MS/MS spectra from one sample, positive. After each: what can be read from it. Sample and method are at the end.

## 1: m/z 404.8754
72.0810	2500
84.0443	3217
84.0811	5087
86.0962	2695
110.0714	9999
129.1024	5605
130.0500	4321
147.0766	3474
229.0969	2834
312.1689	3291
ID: Small ions: 147.0766 C5H11N2O3+, 130.0500 C5H8NO3+, 129.1024 C6H13N2O+, 110.0714 C5H8N3+, 86.0962 C5H12N+, 84.0811 C5H10N+, 84.0443 C4H6NO+, 72.0810 C4H10N+. Often a marker: 110.0714 (histidine immonium), 86.0962 (leucine or isoleucine immonium), 84.0811 (lysine or pipecolate immonium); isomers are possible. The spectrum may be mixed. Retention 5.4 min. Collision energy 32.

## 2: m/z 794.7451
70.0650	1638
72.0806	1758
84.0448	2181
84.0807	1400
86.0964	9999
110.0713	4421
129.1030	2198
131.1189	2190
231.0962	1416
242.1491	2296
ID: Small ions: 110.0713 C5H8N3+, 86.0964 C5H12N+, 84.0807 C5H10N+, 84.0448 C4H6NO+, 72.0806 C4H10N+, 70.0650 C4H8N+. Often a marker: 110.0713 (histidine immonium), 86.0964 (leucine or isoleucine immonium), 84.0448 (glutamate or glutamine fragment); isomers are possible. Retention 5.5 min. Collision energy 32.

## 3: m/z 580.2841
84.0445	4743 [C4H6NO+]
86.0966	5429 [C5H12N+]
110.0717	9999 [C5H8N3+]
121.0284	3801 [C7H5O2+]
126.0551	2195 [C6H8NO2+]
167.0332	2174 [C8H7O4+]
201.1236	4191 [C9H17N2O3+]
223.1559	2044 [C11H19N4O+]
251.1499	2334
274.0930	2903
ID: C24H38N9O8+; most likely C24H37N9O8 as [M+H]+. No structure assigned. This scan alone may not settle the call. (p = 0.89) The spectrum may be mixed. Retention 5.5 min. Collision energy 32.

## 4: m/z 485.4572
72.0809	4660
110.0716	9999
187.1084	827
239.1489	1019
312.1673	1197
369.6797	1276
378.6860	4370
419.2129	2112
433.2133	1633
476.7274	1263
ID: Small ions: 110.0716 C5H8N3+, 72.0809 C4H10N+. Often a marker: 110.0716 (histidine immonium); isomers are possible. The spectrum may be mixed. Retention 5.5 min. Collision energy 32.

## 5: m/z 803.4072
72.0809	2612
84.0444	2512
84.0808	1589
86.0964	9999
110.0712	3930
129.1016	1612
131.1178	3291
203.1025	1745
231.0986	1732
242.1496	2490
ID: Small ions: 131.1178 C6H15N2O+, 110.0712 C5H8N3+, 86.0964 C5H12N+, 84.0808 C5H10N+, 84.0444 C4H6NO+, 72.0809 C4H10N+. Often a marker: 110.0712 (histidine immonium), 86.0964 (leucine or isoleucine immonium), 84.0808 (lysine or pipecolate immonium); isomers are possible. The spectrum may be mixed. Retention 5.4 min. Collision energy 32.

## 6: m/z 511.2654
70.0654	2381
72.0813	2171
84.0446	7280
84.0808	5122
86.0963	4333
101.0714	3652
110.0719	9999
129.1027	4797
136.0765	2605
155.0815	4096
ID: Small ions: 155.0815 C7H11N2O2+, 129.1027 C6H13N2O+, 101.0714 C4H9N2O+, 86.0963 C5H12N+, 84.0808 C5H10N+, 84.0446 C4H6NO+, 72.0813 C4H10N+, 70.0654 C4H8N+. Often a marker: 86.0963 (leucine or isoleucine immonium), 84.0808 (lysine or pipecolate immonium), 84.0446 (glutamate or glutamine fragment); isomers are possible. The spectrum may be mixed. Retention 5.6 min. Collision energy 32.

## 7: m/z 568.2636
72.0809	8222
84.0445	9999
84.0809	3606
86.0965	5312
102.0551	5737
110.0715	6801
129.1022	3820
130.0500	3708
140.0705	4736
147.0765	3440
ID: Small ions: 147.0765 C5H11N2O3+, 140.0705 C7H10NO2+, 130.0500 C5H8NO3+, 129.1022 C6H13N2O+, 110.0715 C5H8N3+, 102.0551 C4H8NO2+, 86.0965 C5H12N+, 84.0809 C5H10N+, 84.0445 C4H6NO+, 72.0809 C4H10N+. Often a marker: 110.0715 (histidine immonium), 86.0965 (leucine or isoleucine immonium), 84.0809 (lysine or pipecolate immonium); isomers are possible. The spectrum may be mixed. Retention 5.4 min. Collision energy 32.

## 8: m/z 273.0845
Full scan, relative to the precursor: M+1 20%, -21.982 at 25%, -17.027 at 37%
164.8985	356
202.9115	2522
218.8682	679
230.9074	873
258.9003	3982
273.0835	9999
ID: Ion formula probably C12H14N2NaO4+. This ion alone may not settle the call. Retention 5.5 min. Collision energy 32.

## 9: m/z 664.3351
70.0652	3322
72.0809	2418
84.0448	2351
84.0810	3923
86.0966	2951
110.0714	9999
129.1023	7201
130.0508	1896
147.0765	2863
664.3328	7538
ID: Small ions: 147.0765 C5H11N2O3+, 129.1023 C6H13N2O+, 110.0714 C5H8N3+, 86.0966 C5H12N+, 84.0810 C5H10N+, 84.0448 C4H6NO+, 72.0809 C4H10N+, 70.0652 C4H8N+. Often a marker: 110.0714 (histidine immonium), 86.0966 (leucine or isoleucine immonium), 84.0810 (lysine or pipecolate immonium); isomers are possible. Retention 5.4 min. Collision energy 32.

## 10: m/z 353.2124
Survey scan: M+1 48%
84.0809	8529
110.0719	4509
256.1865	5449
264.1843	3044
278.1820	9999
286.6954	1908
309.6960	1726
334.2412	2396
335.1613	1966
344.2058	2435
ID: Small ions: 84.0809 C5H10N+. Often a marker: 84.0809 (lysine or pipecolate immonium); isomers are possible. Retention 5.6 min. Collision energy 32.

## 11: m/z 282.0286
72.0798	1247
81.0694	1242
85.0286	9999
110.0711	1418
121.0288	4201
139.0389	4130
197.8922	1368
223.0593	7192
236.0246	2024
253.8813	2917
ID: Small ions: 139.0389 C7H7O3+, 85.0286 C4H5O2+, 81.0694 C6H9+. Retention 5.5 min. Collision energy 32.

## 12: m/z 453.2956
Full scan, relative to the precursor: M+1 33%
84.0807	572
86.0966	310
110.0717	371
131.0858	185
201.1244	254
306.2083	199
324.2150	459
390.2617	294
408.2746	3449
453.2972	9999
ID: Precursor loses CH3NO to 408.2746. Small ions: 131.0858 C10H11+, 110.0717 C5H8N3+, 86.0966 C5H12N+, 84.0807 C5H10N+. Often a marker: 84.0807 (lysine or pipecolate immonium); isomers are possible. Retention 5.5 min. Collision energy 32.

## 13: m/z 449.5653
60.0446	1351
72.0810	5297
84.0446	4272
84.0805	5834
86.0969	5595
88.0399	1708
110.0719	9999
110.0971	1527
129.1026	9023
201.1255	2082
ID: Small ions: 129.1026 C6H13N2O+, 110.0719 C5H8N3+, 88.0399 C3H6NO2+, 86.0969 C5H12N+, 84.0805 C5H10N+, 84.0446 C4H6NO+, 72.0810 C4H10N+, 60.0446 C2H6NO+. Often a marker: 110.0719 (histidine immonium), 86.0969 (leucine or isoleucine immonium), 84.0805 (lysine or pipecolate immonium); isomers are possible. Retention 5.4 min. Collision energy 32.

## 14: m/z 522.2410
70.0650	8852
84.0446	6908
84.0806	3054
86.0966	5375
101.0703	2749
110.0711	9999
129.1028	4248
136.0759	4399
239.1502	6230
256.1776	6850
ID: Small ions: 136.0759 C8H10NO+, 129.1028 C6H13N2O+, 110.0711 C5H8N3+, 86.0966 C5H12N+, 84.0806 C5H10N+, 84.0446 C4H6NO+, 70.0650 C4H8N+. Often a marker: 136.0759 (tyrosine immonium), 110.0711 (histidine immonium), 86.0966 (leucine or isoleucine immonium); isomers are possible. The spectrum may be mixed. Retention 5.6 min. Collision energy 32.

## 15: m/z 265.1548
81.0692	450 [C6H9+]
120.0809	9999 [C8H10N+]
185.0718	2510 [C11H9N2O+]
202.9865	469
220.9942	479
251.0103	600
ID: Ion formula probably C14H21N2O3+. (p = 0.54). Retention 5.4 min. Collision energy 32.

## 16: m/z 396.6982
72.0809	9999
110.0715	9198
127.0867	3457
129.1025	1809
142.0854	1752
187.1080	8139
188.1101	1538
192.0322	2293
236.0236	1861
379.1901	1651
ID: Small ions: 129.1025 C6H13N2O+, 127.0867 C6H11N2O+, 110.0715 C5H8N3+, 72.0809 C4H10N+. Often a marker: 110.0715 (histidine immonium); isomers are possible. The spectrum may be mixed. Retention 5.4 min. Collision energy 32.

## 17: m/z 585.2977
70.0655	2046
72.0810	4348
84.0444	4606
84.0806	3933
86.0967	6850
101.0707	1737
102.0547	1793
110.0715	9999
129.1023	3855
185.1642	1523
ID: Small ions: 129.1023 C6H13N2O+, 110.0715 C5H8N3+, 102.0547 C4H8NO2+, 101.0707 C4H9N2O+, 86.0967 C5H12N+, 84.0806 C5H10N+, 84.0444 C4H6NO+, 72.0810 C4H10N+, 70.0655 C4H8N+. Often a marker: 110.0715 (histidine immonium), 86.0967 (leucine or isoleucine immonium), 84.0806 (lysine or pipecolate immonium); isomers are possible. The spectrum may be mixed. Retention 5.4 min. Collision energy 32.

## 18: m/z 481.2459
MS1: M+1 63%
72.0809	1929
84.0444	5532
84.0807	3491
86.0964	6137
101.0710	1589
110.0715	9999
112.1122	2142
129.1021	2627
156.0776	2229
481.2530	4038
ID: Small ions: 129.1021 C6H13N2O+, 112.1122 C7H14N+, 110.0715 C5H8N3+, 101.0710 C4H9N2O+, 86.0964 C5H12N+, 84.0807 C5H10N+, 84.0444 C4H6NO+, 72.0809 C4H10N+. Often a marker: 110.0715 (histidine immonium), 86.0964 (leucine or isoleucine immonium), 84.0807 (lysine or pipecolate immonium); isomers are possible. Retention 5.4 min. Collision energy 32.

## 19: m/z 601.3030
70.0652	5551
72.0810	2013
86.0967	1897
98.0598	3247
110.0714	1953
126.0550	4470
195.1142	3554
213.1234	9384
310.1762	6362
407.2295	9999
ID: Small ions: 126.0550 C6H8NO2+, 110.0714 C5H8N3+, 98.0598 C5H8NO+, 86.0967 C5H12N+, 72.0810 C4H10N+, 70.0652 C4H8N+. Often a marker: 110.0714 (histidine immonium), 86.0967 (leucine or isoleucine immonium), 70.0652 (proline immonium); isomers are possible. The spectrum may be mixed. Retention 5.5 min. Collision energy 32.

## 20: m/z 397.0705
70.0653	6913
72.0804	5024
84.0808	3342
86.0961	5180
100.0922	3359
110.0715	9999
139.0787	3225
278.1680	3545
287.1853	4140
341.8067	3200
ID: Small ions: 110.0715 C5H8N3+, 86.0961 C5H12N+, 84.0808 C5H10N+, 72.0804 C4H10N+, 70.0653 C4H8N+. Often a marker: 110.0715 (histidine immonium), 86.0961 (leucine or isoleucine immonium), 84.0808 (lysine or pipecolate immonium); isomers are possible. The spectrum may be mixed. Retention 5.5 min. Collision energy 32.

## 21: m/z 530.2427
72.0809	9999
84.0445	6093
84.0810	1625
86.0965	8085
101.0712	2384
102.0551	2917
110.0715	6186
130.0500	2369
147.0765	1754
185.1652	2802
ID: Small ions: 147.0765 C5H11N2O3+, 130.0500 C5H8NO3+, 110.0715 C5H8N3+, 102.0551 C4H8NO2+, 101.0712 C4H9N2O+, 86.0965 C5H12N+, 84.0810 C5H10N+, 84.0445 C4H6NO+, 72.0809 C4H10N+. Often a marker: 110.0715 (histidine immonium), 86.0965 (leucine or isoleucine immonium), 84.0810 (lysine or pipecolate immonium); isomers are possible. The spectrum may be mixed. Retention 5.4 min. Collision energy 32.

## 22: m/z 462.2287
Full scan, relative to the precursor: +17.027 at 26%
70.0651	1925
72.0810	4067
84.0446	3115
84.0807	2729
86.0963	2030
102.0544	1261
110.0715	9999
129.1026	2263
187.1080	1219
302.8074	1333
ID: Small ions: 129.1026 C6H13N2O+, 110.0715 C5H8N3+, 86.0963 C5H12N+, 84.0807 C5H10N+, 84.0446 C4H6NO+, 72.0810 C4H10N+, 70.0651 C4H8N+. Often a marker: 110.0715 (histidine immonium), 86.0963 (leucine or isoleucine immonium), 84.0807 (lysine or pipecolate immonium); isomers are possible. Retention 5.4 min. Collision energy 32.

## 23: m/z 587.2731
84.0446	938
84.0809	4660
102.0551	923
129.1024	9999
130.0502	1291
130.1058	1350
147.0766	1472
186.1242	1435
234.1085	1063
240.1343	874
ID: Small ions: 147.0766 C5H11N2O3+, 130.0502 C5H8NO3+, 129.1024 C6H13N2O+, 102.0551 C4H8NO2+, 84.0809 C5H10N+, 84.0446 C4H6NO+. Often a marker: 84.0809 (lysine or pipecolate immonium); isomers are possible. The spectrum may be mixed. Retention 5.5 min. Collision energy 32.

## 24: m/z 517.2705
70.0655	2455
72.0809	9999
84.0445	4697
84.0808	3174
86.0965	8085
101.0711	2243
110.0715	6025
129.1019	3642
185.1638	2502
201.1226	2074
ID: Small ions: 110.0715 C5H8N3+, 101.0711 C4H9N2O+, 86.0965 C5H12N+, 84.0808 C5H10N+, 84.0445 C4H6NO+, 72.0809 C4H10N+, 70.0655 C4H8N+. Often a marker: 110.0715 (histidine immonium), 86.0965 (leucine or isoleucine immonium), 84.0808 (lysine or pipecolate immonium); isomers are possible. The spectrum may be mixed. Retention 5.5 min. Collision energy 32.

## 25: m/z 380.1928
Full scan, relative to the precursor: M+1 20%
84.0447	413 [C4H6NO+]
110.0714	5131 [C5H8N3+]
166.0607	647 [C7H8N3O2+]
176.0820	3576 [C9H10N3O+]
204.0775	1110 [C10H10N3O2+]
221.1034	9042 [C10H13N4O2+]
249.0983	9999 [C11H13N4O3+]
267.1113	931
269.1626	403
380.1929	7328 [C17H26N5O5+ precursor]
ID: C17H26N5O5+; most likely C17H25N5O5 as [M+H]+. No structure assigned. (p = 0.72). Retention 5.6 min. Collision energy 32.

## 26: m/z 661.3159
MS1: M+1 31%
70.0652	4843 [C4H8N+]
72.0809	2352 [C4H10N+]
84.0443	2636 [C4H6NO+]
110.0715	3852 [C5H8N3+]
112.0877	1866 [C5H10N3+]
183.1134	2683 [C9H15N2O2+]
201.1239	2602 [C9H17N2O3+]
214.1541	2219
532.2711	2636
661.3151	9999 [C26H45N8O12+ precursor]
ID: C26H45N8O12+; most likely C26H44N8O12 as [M+H]+. No structure assigned. This scan alone may not settle the call. (p = 0.92). Retention 5.6 min. Collision energy 32.

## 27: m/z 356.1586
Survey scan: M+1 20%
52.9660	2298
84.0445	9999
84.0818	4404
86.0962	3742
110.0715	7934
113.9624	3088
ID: Small ions: 110.0715 C5H8N3+, 86.0962 C5H12N+, 84.0445 C4H6NO+. Often a marker: 110.0715 (histidine immonium), 86.0962 (leucine or isoleucine immonium), 84.0445 (glutamate or glutamine fragment); isomers are possible. Retention 5.5 min. Collision energy 32.

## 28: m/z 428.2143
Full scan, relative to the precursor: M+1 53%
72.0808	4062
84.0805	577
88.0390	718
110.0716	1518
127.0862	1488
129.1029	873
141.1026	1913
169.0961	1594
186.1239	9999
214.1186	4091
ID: Small ions: 141.1026 C7H13N2O+, 129.1029 C6H13N2O+, 110.0716 C5H8N3+, 88.0390 C3H6NO2+, 84.0805 C5H10N+, 72.0808 C4H10N+. Often a marker: 110.0716 (histidine immonium); isomers are possible. Retention 5.4 min. Collision energy 32.

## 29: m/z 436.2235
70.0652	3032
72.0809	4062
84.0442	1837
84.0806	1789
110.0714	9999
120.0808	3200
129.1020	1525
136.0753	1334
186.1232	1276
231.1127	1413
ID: Candidate ion formulas, none certain: C25H30N3O4+ 0.76. Top candidate: [M+H]+ of C25H29N3O4. Under C25H30N3O4+: main product ions: 231.1127 C13H15N2O2+, 186.1232 C8H16N3O2+, 136.0753 C8H10NO+, 129.1020 C6H13N2O+, 120.0808 C8H10N+, 110.0714 C5H8N3+, 84.0806 C5H10N+, 84.0442 C4H6NO+, 72.0809 C4H10N+, 70.0652 C4H8N+. The spectrum may be mixed. Retention 5.4 min. Collision energy 32.

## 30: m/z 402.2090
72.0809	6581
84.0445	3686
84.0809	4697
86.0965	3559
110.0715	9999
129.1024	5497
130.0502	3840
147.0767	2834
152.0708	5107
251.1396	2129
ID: Small ions: 152.0708 C8H10NO2+, 147.0767 C5H11N2O3+, 130.0502 C5H8NO3+, 129.1024 C6H13N2O+, 110.0715 C5H8N3+, 86.0965 C5H12N+, 84.0809 C5H10N+, 84.0445 C4H6NO+, 72.0809 C4H10N+. Often a marker: 110.0715 (histidine immonium), 86.0965 (leucine or isoleucine immonium), 84.0809 (lysine or pipecolate immonium); isomers are possible. Retention 5.4 min. Collision energy 32.

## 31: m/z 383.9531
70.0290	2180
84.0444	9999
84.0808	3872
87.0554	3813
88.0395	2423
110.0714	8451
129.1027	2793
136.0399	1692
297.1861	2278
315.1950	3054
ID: Small ions: 129.1027 C6H13N2O+, 110.0714 C5H8N3+, 88.0395 C3H6NO2+, 87.0554 C3H7N2O+, 84.0808 C5H10N+, 84.0444 C4H6NO+, 70.0290 C3H4NO+. Often a marker: 110.0714 (histidine immonium), 84.0808 (lysine or pipecolate immonium), 84.0444 (glutamate or glutamine fragment); isomers are possible. The spectrum may be mixed. Retention 5.4 min. Collision energy 32.

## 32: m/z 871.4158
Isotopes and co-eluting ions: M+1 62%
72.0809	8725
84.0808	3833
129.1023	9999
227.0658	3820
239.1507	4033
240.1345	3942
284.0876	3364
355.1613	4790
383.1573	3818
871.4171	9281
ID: Small ions: 129.1023 C6H13N2O+, 84.0808 C5H10N+, 72.0809 C4H10N+. Often a marker: 84.0808 (lysine or pipecolate immonium); isomers are possible. Retention 5.5 min. Collision energy 32.

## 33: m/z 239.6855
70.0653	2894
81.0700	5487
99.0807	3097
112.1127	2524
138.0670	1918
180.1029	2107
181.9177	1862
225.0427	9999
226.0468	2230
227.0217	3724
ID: Unknown. The spectrum may be mixed. Retention 5.6 min. Collision energy 32.

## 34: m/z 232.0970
85.0286	7895 [C4H5O2+]
143.0708	723 [C7H11O3+]
173.0804	2198
183.9124	2949
186.0917	9999 [C12H12NO+]
199.9434	814
201.9216	834
213.9586	524
217.9535	810
232.0980	1905 [C13H14NO3+ precursor]
ID: Ion formula C13H14NO3+; adduct and structure open. Likely class: Carboxylic acids and derivatives. This scan alone may not settle the call. (p = 0.97) The spectrum may be mixed. Retention 5.6 min. Collision energy 32.

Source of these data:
Source: Homo sapiens
MS platform: Thermo Q Exactive HF-X Orbitrap
Material: seminal plasma
Birth outcome: Live birth
Clinical group: low semen quality
Run details: seminal quality: LSQ; chromatography: Reversed phase; Acquity UPLC HSS T3 C18 (100 x 2.1mm, 1.8um)
Project: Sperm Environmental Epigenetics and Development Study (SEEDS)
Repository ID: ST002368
